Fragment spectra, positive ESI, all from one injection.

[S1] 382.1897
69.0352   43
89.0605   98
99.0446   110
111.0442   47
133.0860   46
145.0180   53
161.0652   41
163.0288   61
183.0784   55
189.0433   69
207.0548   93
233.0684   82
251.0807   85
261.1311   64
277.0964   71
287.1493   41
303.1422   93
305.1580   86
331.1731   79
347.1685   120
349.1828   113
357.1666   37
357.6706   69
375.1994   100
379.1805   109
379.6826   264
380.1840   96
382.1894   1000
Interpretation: By mass alone: 89.0605 C4H9O2+. Elutes at 4.2 min.

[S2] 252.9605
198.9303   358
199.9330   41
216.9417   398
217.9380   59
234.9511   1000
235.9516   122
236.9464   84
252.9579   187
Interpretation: Reads as inorganic or metal-containing ion. Confidence 0.80. Elutes at 2.5 min.

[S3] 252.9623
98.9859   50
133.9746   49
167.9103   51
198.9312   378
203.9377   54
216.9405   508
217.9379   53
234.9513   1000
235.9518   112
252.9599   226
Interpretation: Reads as inorganic or metal-containing ion. Confidence 0.80. Elutes at 3.1 min.

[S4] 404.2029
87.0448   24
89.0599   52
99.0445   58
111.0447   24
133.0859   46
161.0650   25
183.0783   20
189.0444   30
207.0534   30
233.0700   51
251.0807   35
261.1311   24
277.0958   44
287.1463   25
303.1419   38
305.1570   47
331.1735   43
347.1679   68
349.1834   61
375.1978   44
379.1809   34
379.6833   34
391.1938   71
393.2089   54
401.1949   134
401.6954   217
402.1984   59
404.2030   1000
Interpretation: By mass alone: 111.0447 C6H7O2+, 89.0599 C4H9O2+, 87.0448 C4H7O2+. Elutes at 4.2 min.

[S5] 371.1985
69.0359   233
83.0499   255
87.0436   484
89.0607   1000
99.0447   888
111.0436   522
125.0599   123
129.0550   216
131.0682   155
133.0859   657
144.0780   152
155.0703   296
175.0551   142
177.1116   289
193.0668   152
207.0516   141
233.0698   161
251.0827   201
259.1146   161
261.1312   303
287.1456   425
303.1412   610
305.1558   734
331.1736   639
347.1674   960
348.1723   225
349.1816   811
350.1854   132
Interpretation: By mass alone: 99.0447 C5H7O2+, 89.0607 C4H9O2+, 87.0436 C4H7O2+, 83.0499 C5H7O+. Elutes at 4.2 min.

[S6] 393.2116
69.0347   243 C4H5O+
83.0500   202 C5H7O+
87.0447   419 C4H7O2+
89.0601   767 C4H9O2+
99.0443   794 C5H7O2+
111.0439   376 C6H7O2+
122.0655   155
129.0542   162 C6H9O3+
133.0863   708
144.0776   114
155.0713   222 C8H11O3+
163.0289   118
177.1123   180
193.0652   143
207.0558   127
233.0700   183
251.0789   146
261.1305   244 C10H22NaO6+
287.1476   239
303.1436   406
305.1571   430 C12H26NaO7+ loss of C4H8O2
331.1740   446
347.1677   680 C14H28NaO8+ loss of C2H6O
348.1717   123
349.1835   696 C14H30NaO8+ loss of C2H4O
375.2001   426 C16H32NaO8+ loss of H2O
391.1957   1000
393.2087   678 precursor
Interpretation: Best ion formula, uncertain: C16H34NaO9+. Confidence 0.49. Elutes at 4.2 min.

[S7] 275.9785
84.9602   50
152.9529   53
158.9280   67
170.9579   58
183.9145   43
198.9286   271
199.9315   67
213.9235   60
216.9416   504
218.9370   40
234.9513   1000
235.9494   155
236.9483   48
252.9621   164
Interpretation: Reads as inorganic or metal-containing ion. Confidence 0.80. Elutes at 3.1 min.

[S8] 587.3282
83.0503   51 C5H7O+
87.0439   103 C4H7O2+
89.0605   268 C4H9O2+
99.0446   116 C5H7O2+
111.0444   137 C6H7O2+
125.0595   52 C7H9O2+
129.0557   48 C6H9O3+
133.0860   367
137.0592   33
155.0713   155 C8H11O3+
173.0816   63 C8H13O4+
175.0964   40
177.1119   140
287.1486   38
293.1439   37
585.2885   1000
Interpretation: Best ion formula, uncertain: C26H51O14+. Confidence 0.65. Elutes at 4.0 min.
Chance of each structure for C26H50O14 [M+H]+: OCCOCCOCCOCCOCCOC1COC2C(OCCOCCOCCOCCOCCO)COC12 (in silico) (0.08); O=C(CCCCC(=O)OCCOCCOCCOCCOCCO)OCCOCCOCCOCCOCCO (in silico) (0.05); not listed (0.87)

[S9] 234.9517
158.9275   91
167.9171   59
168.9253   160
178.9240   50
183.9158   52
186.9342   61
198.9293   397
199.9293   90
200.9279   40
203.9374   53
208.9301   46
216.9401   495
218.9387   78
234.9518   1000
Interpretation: Reads as inorganic or metal-containing ion. Confidence 0.80. Elutes at 2.7 min.

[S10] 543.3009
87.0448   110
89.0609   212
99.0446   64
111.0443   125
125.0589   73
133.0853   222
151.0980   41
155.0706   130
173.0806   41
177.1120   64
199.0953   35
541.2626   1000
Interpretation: Best ion formula, uncertain: C24H47O13+. Elutes at 3.9 min.

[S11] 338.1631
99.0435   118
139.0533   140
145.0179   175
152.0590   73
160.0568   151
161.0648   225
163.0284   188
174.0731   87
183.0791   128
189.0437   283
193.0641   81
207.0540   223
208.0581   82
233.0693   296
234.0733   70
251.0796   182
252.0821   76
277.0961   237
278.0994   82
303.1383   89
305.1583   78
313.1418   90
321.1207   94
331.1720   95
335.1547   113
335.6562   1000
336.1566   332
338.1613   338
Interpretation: No confident match or formula. Elutes at 4.0 min.

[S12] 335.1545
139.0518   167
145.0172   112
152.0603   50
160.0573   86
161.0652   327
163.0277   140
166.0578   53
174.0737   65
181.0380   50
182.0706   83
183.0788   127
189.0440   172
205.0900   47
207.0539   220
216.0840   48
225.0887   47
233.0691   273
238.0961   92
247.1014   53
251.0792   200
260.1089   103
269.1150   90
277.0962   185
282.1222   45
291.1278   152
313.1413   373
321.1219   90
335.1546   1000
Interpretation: Reads as metal adduct ion. Confidence 0.70. Elutes at 4.0 min.

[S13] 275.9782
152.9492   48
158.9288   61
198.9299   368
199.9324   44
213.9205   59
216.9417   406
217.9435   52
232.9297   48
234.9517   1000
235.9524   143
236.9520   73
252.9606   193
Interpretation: Reads as inorganic or metal-containing ion. Confidence 0.80. Elutes at 3.0 min.

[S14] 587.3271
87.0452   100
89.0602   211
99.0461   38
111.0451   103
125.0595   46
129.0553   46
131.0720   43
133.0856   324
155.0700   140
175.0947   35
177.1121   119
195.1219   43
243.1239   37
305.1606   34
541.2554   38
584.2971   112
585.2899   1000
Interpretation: Best ion formula, uncertain: C26H51O14+. Elutes at 4.0 min.

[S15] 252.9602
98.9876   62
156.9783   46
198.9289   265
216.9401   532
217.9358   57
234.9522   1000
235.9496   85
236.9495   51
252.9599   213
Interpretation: Reads as inorganic or metal-containing ion. Confidence 0.80. Elutes at 3.1 min.

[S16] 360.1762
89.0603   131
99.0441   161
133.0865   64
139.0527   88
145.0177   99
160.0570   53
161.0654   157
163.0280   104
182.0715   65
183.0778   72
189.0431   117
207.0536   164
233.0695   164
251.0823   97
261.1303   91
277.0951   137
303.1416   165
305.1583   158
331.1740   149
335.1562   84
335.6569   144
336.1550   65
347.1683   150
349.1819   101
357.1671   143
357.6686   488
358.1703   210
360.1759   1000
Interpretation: By mass alone: 89.0603 C4H9O2+. Elutes at 4.1 min.

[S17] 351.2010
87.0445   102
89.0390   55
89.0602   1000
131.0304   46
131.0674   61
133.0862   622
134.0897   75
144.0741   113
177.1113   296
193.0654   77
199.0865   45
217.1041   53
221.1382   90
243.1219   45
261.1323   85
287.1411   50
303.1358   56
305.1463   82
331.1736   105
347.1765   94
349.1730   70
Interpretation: Tentative formulas, best first: C16H31O8+ (59% of fragment height). If right, neutral C16H30O8, [M+H]+. Assuming C16H31O8+: fragments: 261.1323 C12H21O6+, 221.1382 C10H21O5+, 89.0602 C4H9O2+, 89.0390 C7H5+, 87.0445 C4H7O2+. Elutes at 4.2 min.

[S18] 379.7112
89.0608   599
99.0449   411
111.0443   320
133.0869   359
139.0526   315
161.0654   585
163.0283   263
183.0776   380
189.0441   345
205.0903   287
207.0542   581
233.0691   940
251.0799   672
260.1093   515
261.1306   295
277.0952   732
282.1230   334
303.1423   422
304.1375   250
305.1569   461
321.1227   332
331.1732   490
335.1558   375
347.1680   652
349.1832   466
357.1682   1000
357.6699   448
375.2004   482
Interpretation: By mass alone: 99.0449 C5H7O2+, 89.0608 C4H9O2+. Elutes at 4.2 min.

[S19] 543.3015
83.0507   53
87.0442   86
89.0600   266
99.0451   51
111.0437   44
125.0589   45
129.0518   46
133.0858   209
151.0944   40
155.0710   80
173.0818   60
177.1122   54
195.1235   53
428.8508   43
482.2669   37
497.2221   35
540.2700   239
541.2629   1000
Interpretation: Best ion formula, uncertain: C24H47O13+. Much of the strong signal is not assigned to this ion. Elutes at 3.9 min.

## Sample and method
Source: Mus musculus
Mass spectrometer: maXis
Preparation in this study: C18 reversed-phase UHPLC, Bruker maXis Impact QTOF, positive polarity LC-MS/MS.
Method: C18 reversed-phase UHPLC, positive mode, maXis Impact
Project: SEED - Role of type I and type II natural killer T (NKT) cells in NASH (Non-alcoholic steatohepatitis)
